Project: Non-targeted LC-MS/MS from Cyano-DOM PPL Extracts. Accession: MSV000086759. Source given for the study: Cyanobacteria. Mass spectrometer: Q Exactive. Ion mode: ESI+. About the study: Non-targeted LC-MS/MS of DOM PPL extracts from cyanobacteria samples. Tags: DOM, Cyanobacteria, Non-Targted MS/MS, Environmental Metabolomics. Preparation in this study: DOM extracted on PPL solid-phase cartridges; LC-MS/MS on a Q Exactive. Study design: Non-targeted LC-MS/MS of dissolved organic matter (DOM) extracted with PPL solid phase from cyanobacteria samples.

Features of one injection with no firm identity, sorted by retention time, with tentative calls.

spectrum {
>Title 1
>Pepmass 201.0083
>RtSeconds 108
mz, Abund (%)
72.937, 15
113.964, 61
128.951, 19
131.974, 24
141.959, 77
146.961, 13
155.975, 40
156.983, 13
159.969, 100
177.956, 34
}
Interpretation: Reads as inorganic or metal-containing ion.

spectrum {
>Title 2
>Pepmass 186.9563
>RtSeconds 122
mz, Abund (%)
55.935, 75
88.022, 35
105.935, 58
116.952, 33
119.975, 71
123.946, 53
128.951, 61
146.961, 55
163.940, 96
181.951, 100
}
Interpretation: Reads as inorganic or metal-containing ion.

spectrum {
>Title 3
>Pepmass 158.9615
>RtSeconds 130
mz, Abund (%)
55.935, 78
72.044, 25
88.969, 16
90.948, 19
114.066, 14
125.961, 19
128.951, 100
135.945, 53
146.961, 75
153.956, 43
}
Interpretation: Reads as inorganic or metal-containing ion.

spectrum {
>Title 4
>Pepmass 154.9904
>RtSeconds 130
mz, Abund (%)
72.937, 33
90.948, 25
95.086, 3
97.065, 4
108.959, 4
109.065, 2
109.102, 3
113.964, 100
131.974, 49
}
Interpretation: Reads as inorganic or metal-containing ion.

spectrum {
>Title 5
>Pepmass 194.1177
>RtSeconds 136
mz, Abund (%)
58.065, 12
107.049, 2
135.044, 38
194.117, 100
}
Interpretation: Tentatively (4-carboxyphenyl)methyl-trimethylazanium, C[N+](C)(C)Cc1ccc(C(=O)O)cc1 or a related isomer (C11H16NO2, [M]+).
Candidates for C11H16NO2 [M]+, with the chance of each: (4-carboxyphenyl)methyl-trimethylazanium, C[N+](C)(C)Cc1ccc(C(=O)O)cc1: 35%; (3-carboxyphenyl)methyl-trimethylazanium, C[N+](C)(C)Cc1cccc(C(=O)O)c1: 6%; not listed: 59%
Peak assignments: 194.117 = C11H16NO2+ (precursor); 135.044 = C8H7O2+ (C3H9N lost); 107.049 = C7H7O+ (C4H9NO lost); 58.065 = C3H8N+ (C8H8O2 lost)

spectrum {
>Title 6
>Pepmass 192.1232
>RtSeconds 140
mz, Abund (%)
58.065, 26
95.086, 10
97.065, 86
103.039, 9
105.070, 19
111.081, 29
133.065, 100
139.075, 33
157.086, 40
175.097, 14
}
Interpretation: Composition C8H18NO4+; not identified further.
Peak assignments: 175.097 = C8H15O4+ (NH3 lost); 157.086 = C8H13O3+ (H2O + NH3 lost); 139.075 = C8H11O2+ (2 H2O + NH3 lost); 111.081 = C7H11O+ (CH7NO3 lost); 103.039 = C4H7O3+ (C4H11NO lost); 97.065 = C6H9O+ (C2H9NO3 lost); 95.086 = C7H11+ (CH7NO4 lost)

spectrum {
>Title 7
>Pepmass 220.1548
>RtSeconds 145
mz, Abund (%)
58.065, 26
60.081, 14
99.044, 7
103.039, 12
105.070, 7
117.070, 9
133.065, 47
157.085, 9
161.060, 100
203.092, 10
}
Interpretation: Best ion formula, uncertain: C10H22NO4+.

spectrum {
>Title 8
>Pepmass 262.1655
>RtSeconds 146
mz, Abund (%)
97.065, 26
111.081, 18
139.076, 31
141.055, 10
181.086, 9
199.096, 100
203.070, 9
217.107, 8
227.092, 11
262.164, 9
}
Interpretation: C12H24NO5+; most likely C12H20O5 as [M+NH4]+. No structure assigned.
Peak assignments: 262.164 = C12H24NO5+ (precursor); 217.107 = C10H17O5+ (C2H7N lost); 199.096 = C10H15O4+ (C2H9NO lost); 181.086 = C10H13O3+ (C2H11NO2 lost); 141.055 = C7H9O3+ (C5H15NO2 lost); 139.076 = C8H11O2+ (C4H13NO3 lost); 111.081 = C7H11O+ (C5H13NO4 lost); 97.065 = C6H9O+ (C6H15NO4 lost)

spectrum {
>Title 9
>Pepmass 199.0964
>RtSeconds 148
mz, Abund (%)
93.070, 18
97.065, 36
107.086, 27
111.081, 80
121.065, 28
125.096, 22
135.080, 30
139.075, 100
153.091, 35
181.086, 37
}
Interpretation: C10H15O4+; most likely C10H14O4 as [M+H]+. No structure assigned.
Peak assignments: 181.086 = C10H13O3+ (H2O lost); 153.091 = C9H13O2+ (CH2O2 lost); 139.075 = C8H11O2+ (C2H4O2 lost); 135.080 = C9H11O+ (CH2O2 + H2O lost); 125.096 = C8H13O+ (C2H2O3 lost); 121.065 = C8H9O+ (C2H6O3 lost); 111.081 = C7H11O+ (C3H4O3 lost); 107.086 = C8H11+ (C2H4O4 lost); 97.065 = C6H9O+ (C4H6O3 lost); 93.070 = C7H9+ (C3H6O4 lost)

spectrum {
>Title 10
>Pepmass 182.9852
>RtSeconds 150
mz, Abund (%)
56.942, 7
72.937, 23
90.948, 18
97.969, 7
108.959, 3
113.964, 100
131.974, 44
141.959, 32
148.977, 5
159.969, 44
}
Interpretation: Reads as inorganic or metal-containing ion.

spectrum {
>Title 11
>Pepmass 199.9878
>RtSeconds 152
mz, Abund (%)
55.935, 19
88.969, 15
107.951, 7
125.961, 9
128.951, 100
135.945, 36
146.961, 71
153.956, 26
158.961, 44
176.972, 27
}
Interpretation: Reads as inorganic or metal-containing ion.

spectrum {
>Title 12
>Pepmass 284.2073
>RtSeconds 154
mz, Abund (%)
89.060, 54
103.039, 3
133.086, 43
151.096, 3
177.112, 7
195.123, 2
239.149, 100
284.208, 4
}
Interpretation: [M+NH4]+ of C12H26O6; best candidate, uncertain: 3,6,9,12,15-Pentaoxaheptadecan-1-ol, CCOCCOCCOCCOCCOCCO.
Candidates for C12H26O6 [M+NH4]+, with the chance of each: 3,6,9,12,15-Pentaoxaheptadecan-1-ol, CCOCCOCCOCCOCCOCCO: 55%; not listed: 45%
Peak assignments: 284.208 = C12H30NO6+ (precursor); 239.149 = C10H23O6+ (C2H7N lost); 89.060 = C4H9O2+ (C8H21NO4 lost)

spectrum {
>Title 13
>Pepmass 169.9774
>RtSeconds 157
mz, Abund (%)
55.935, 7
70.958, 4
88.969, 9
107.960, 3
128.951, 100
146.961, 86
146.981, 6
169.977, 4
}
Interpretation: Reads as inorganic or metal-containing ion.

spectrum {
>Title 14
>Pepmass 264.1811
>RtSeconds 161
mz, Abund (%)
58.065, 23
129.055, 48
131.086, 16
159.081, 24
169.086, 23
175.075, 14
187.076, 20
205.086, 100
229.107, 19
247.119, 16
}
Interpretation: Composition C12H26NO5+; not identified further. This scan alone may not settle the call.

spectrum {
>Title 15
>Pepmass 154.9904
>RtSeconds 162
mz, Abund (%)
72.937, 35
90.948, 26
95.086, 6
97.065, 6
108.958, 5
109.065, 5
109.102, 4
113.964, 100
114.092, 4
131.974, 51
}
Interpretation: Reads as inorganic or metal-containing ion.

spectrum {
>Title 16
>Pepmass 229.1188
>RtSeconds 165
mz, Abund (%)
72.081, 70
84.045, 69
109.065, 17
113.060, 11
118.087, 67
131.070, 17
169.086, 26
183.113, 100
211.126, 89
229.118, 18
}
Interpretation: C10H17N2O4+; most likely C10H16N2O4 as [M+H]+. No structure assigned. Likely class: Carboxylic acids and derivatives.
Candidates, with the chance of each: Pyroglutamylvaline, CC(C)C(NC(=O)C1CCC(=O)N1)C(=O)O as [M+H]+: 20%; H-glu-val-oh, CC(C)C(NC(=O)C(N)CCC(=O)O)C(=O)O as [M+H-H2O]+: 3%; not listed: 77%
Peak assignments: 229.118 = C10H17N2O4+ (precursor); 183.113 = C9H15N2O2+ (CH2O2 lost); 169.086 = C9H13O3+ (CH4N2O lost); 131.070 = C6H11O3+ (C4H6N2O lost); 118.087 = C5H12NO2+ (C5H5NO2 lost); 113.060 = C6H9O2+ (C4H8N2O2 lost); 109.065 = C7H9O+ (C3H8N2O3 lost); 84.045 = C4H6NO+ (C6H11NO3 lost); 72.081 = C4H10N+ (C6H7NO4 lost)

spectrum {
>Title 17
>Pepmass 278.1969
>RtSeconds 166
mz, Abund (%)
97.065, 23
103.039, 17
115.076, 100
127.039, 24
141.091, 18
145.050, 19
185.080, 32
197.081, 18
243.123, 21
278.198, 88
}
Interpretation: Best ion formula, uncertain: C13H28NO5+. This scan alone may not settle the call.
Peak assignments: 278.198 = C13H28NO5+ (precursor); 145.050 = C6H9O4+ (C7H19NO lost); 141.091 = C8H13O2+ (C5H15NO3 lost); 127.039 = C6H7O3+ (C7H21NO2 lost); 115.076 = C6H11O2+ (C7H17NO3 lost); 103.039 = C4H7O3+ (C9H21NO2 lost); 97.065 = C6H9O+ (C7H19NO4 lost)

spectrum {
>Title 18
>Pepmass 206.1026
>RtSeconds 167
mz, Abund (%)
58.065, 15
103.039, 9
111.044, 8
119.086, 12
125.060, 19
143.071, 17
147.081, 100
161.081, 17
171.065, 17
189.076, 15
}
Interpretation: C8H16NO5+; most likely C8H12O5 as [M+NH4]+. No structure assigned.

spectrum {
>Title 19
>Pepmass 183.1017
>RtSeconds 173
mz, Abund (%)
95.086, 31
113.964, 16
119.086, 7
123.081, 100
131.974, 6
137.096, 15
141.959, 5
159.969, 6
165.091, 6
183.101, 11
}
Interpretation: C10H15O3+; most likely C10H14O3 as [M+H]+. No structure assigned.
Peak assignments: 183.101 = C10H15O3+ (precursor); 165.091 = C10H13O2+ (H2O lost); 137.096 = C9H13O+ (CH2O2 lost); 123.081 = C8H11O+ (C2H4O2 lost); 119.086 = C9H11+ (CH2O2 + H2O lost); 95.086 = C7H11+ (C3H4O3 lost)

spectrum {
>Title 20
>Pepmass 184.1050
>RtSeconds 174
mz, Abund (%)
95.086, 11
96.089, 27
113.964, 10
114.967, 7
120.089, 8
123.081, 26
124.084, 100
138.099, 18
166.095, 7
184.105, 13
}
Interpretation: Composition C10H15O3+; not identified further. The selected precursor is its M+1 isotope peak.

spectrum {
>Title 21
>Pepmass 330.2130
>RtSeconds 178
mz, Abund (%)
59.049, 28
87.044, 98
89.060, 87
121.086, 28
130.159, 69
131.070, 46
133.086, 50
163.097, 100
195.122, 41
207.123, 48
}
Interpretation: Best ion formula, uncertain: C13H32NO8+. Likely class: Organooxygen compounds.
Peak assignments: 195.122 = C8H19O5+ (C5H13NO3 lost); 163.097 = C7H15O4+ (C6H17NO4 lost); 131.070 = C6H11O3+ (C7H21NO5 lost); 121.086 = C5H13O3+; 89.060 = C4H9O2+; 87.044 = C4H7O2+; 59.049 = C3H7O+

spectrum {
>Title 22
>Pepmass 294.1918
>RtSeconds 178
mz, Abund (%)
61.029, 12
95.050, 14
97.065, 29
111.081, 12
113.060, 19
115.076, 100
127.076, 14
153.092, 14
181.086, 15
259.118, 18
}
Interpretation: C13H28NO6+; most likely C13H24O6 as [M+NH4]+. No structure assigned. This scan alone may not settle the call.
Peak assignments: 181.086 = C10H13O3+ (C3H15NO3 lost); 153.092 = C9H13O2+ (C4H15NO4 lost); 127.076 = C7H11O2+ (C6H17NO4 lost); 115.076 = C6H11O2+ (C7H17NO4 lost); 113.060 = C6H9O2+ (C7H19NO4 lost); 111.081 = C7H11O+ (C6H17NO5 lost); 97.065 = C6H9O+ (C7H19NO5 lost); 95.050 = C6H7O+ (C7H21NO5 lost); 61.029 = C2H5O2+

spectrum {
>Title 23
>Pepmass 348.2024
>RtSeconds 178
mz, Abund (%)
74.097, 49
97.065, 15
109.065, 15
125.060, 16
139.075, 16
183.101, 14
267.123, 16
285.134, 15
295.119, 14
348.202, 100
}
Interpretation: Ranked ion formulas (unconfirmed): C16H30NO7+ 0.63. Under C16H30NO7+: peaks explained: 285.134 C14H21O6+, 267.123 C14H19O5+, 183.101 C10H15O3+, 139.075 C8H11O2+, 125.060 C7H9O2+, 109.065 C7H9O+, 97.065 C6H9O+.

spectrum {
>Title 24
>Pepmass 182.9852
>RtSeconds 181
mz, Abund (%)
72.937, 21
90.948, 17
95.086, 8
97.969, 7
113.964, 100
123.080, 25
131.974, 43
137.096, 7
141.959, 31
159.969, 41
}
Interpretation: Reads as inorganic or metal-containing ion.

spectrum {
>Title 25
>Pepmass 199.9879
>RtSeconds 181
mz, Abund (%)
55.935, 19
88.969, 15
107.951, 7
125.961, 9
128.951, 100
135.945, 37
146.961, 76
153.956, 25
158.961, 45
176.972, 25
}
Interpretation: Reads as inorganic or metal-containing ion.

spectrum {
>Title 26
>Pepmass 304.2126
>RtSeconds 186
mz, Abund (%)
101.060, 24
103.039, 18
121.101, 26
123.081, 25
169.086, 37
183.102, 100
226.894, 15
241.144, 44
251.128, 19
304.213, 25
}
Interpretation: Composition C15H30NO5+; not identified further. Another ion of the same compound would help confirm this.

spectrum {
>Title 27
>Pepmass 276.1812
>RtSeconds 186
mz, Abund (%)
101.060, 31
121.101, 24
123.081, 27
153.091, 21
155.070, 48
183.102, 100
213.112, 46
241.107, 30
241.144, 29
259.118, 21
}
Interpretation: Best ion formula, uncertain: C13H26NO5+.
Peak assignments: 241.144 = C13H21O4+ (H2O + NH3 lost); 213.112 = C11H17O4+ (C2H9NO lost); 183.102 = C10H15O3+ (C3H11NO2 lost); 123.081 = C8H11O+ (C5H15NO4 lost); 121.101 = C9H13+ (C4H13NO5 lost); 101.060 = C5H9O2+ (C8H17NO3 lost)

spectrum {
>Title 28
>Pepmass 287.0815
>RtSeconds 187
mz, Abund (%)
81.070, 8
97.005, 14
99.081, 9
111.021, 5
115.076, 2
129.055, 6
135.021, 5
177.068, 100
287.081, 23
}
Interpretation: Likely CCC1(COP(C)(=O)OC)COP(C)(=O)OC1 (C9H20O6P2, [M+H]+). Likely class: Organooxygen compounds.
Candidates for C9H20O6P2 [M+H]+, with the chance of each: CCC1(COP(C)(=O)OC)COP(C)(=O)OC1: 77%; not listed: 23%
Peak assignments: 287.081 = C9H21O6P2+ (precursor); 177.068 = C7H14O3P+ (C2H7O3P lost); 135.021 = C4H8O3P+ (C5H13O3P lost); 129.055 = C6H9O3+ (C3H12O3P2 lost); 111.021 = C2H8O3P+ (C7H13O3P lost); 99.081 = C6H11O+ (C3H10O5P2 lost); 97.005 = CH6O3P+ (C8H15O3P lost); 81.070 = C6H9+

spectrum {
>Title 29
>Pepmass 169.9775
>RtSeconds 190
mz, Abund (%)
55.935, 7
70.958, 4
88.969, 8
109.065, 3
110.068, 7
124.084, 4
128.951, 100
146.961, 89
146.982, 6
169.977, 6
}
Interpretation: Reads as inorganic or metal-containing ion.

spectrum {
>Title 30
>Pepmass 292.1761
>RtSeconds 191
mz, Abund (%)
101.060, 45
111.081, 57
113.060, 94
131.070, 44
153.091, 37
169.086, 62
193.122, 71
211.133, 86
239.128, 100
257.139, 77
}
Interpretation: C13H26NO6+; most likely C13H22O6 as [M+NH4]+. No structure assigned.
Peak assignments: 257.139 = C13H21O5+ (H2O + NH3 lost); 239.128 = C13H19O4+ (2 H2O + NH3 lost); 211.133 = C12H19O3+ (CH7NO3 lost); 193.122 = C12H17O2+ (CH9NO4 lost); 153.091 = C9H13O2+ (C4H13NO4 lost); 131.070 = C6H11O3+ (C7H15NO3 lost); 113.060 = C6H9O2+ (C7H17NO4 lost); 111.081 = C7H11O+ (C6H15NO5 lost); 101.060 = C5H9O2+ (C8H17NO4 lost)

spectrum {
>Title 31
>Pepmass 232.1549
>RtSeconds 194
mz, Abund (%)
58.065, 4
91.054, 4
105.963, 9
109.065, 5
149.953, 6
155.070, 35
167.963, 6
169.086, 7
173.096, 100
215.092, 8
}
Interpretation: C11H22NO4+; most likely C11H18O4 as [M+NH4]+. No structure assigned. Much of the strong signal is not assigned to this ion.

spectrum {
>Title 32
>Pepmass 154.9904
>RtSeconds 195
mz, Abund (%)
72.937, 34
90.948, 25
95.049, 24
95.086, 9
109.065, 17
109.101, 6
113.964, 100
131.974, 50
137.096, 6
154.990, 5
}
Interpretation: Likely iron adduct ion: FeC4H7N2O+.

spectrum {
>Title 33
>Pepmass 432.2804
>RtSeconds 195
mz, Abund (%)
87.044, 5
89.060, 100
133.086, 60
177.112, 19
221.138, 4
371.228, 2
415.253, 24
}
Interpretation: Likely Nonaethylene glycol, OCCOCCOCCOCCOCCOCCOCCOCCOCCO (C18H38O10, [M+NH4]+). Likely class: Organooxygen compounds.
Candidates for C18H38O10 [M+NH4]+, with the chance of each: Nonaethylene glycol, OCCOCCOCCOCCOCCOCCOCCOCCOCCO: 88%; not listed: 12%
Peak assignments: 415.253 = C18H39O10+ (NH3 lost); 177.112 = C8H17O4+; 89.060 = C4H9O2+; 87.044 = C4H7O2+

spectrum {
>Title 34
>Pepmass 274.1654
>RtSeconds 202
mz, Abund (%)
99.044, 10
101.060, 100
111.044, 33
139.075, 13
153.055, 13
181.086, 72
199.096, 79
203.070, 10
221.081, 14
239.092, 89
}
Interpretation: Best ion formula, uncertain: C13H24NO5+.
Peak assignments: 199.096 = C10H15O4+ (C3H9NO lost); 181.086 = C10H13O3+ (C3H11NO2 lost); 139.075 = C8H11O2+ (C5H13NO3 lost); 111.044 = C6H7O2+ (C7H17NO3 lost); 101.060 = C5H9O2+ (C8H15NO3 lost); 99.044 = C5H7O2+ (C8H17NO3 lost)
